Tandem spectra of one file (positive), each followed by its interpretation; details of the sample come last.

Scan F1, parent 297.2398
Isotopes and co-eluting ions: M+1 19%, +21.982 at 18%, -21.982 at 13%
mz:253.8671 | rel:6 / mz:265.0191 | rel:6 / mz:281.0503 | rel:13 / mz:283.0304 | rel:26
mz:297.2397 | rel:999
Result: Best ion formula, uncertain: C16H34NaO3+. Another ion of the same compound would help confirm this. It comes off at 942 s. CE 32.

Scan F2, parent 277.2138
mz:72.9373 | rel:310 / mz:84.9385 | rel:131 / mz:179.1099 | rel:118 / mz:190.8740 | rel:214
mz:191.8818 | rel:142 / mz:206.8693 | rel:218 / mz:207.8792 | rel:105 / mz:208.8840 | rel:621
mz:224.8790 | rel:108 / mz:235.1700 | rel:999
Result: Best ion formula, uncertain: C18H29O2+. The spectrum may be mixed. It comes off at 942 s. CE 32.

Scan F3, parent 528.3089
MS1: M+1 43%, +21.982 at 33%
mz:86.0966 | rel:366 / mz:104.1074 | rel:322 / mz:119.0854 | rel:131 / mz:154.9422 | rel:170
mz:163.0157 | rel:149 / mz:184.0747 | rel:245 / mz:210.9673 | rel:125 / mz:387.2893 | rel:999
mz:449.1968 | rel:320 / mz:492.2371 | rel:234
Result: Best ion formula, uncertain: C27H47NO7P+. Likely class: Glycerophospholipids. Estimated probability 0.65. It comes off at 942 s. CE 32.
Fragment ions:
86.0966 = C5H12N+
104.1074 = C5H14NO+
119.0854 = C9H11+
163.0157 = C5H8O4P+
387.2893 = C25H39O3+

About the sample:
Species: Homo sapiens
Instrument: Thermo Q Exactive HF-X Orbitrap
Study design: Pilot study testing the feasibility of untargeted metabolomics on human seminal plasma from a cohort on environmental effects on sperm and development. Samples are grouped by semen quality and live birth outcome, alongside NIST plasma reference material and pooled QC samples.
Material: seminal plasma
Birth outcome: Live birth
Clinical group: normal semen quality
This injection: seminal quality: NSQ; chromatography: Reversed phase; Acquity UPLC HSS T3 C18 (100 x 2.1mm, 1.8um)
Project: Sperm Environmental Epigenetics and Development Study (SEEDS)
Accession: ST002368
